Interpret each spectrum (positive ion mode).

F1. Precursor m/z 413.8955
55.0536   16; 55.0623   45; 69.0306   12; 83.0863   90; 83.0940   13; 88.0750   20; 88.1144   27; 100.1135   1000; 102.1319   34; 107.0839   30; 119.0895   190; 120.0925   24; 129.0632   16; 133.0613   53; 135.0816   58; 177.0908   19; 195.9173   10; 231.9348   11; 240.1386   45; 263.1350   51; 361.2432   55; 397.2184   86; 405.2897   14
Likely inorganic or metal-containing ion. A better scan would help confirm this. Confidence 0.75. It comes off at 0.6 min.

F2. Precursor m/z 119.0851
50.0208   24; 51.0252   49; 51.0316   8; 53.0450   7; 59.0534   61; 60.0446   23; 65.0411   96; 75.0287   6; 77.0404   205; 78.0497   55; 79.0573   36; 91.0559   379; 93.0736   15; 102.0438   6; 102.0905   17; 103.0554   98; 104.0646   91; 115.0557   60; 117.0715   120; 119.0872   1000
Composition C9H11+; not identified further. Possibly formed in the source. It comes off at 0.7 min.

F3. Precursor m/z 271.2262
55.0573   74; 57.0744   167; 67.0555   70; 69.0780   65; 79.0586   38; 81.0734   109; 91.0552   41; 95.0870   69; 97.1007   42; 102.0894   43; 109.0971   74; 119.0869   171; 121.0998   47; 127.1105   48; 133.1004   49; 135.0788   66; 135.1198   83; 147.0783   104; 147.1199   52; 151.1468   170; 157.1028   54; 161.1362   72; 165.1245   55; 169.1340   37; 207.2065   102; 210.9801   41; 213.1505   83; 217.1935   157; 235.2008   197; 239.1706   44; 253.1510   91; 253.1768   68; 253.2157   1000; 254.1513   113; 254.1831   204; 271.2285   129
Composition C16H31O3+; not identified further. A better scan would help confirm this. It comes off at 0.7 min.

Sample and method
Species: Homo sapiens
Study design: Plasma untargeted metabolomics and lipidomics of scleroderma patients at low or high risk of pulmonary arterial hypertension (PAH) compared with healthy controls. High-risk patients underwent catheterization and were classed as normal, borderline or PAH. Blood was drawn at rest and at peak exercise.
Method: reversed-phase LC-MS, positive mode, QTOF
Material: plasma
Clinical group: scleroderma, low risk of PAH
Treatment: peak exercise
Project: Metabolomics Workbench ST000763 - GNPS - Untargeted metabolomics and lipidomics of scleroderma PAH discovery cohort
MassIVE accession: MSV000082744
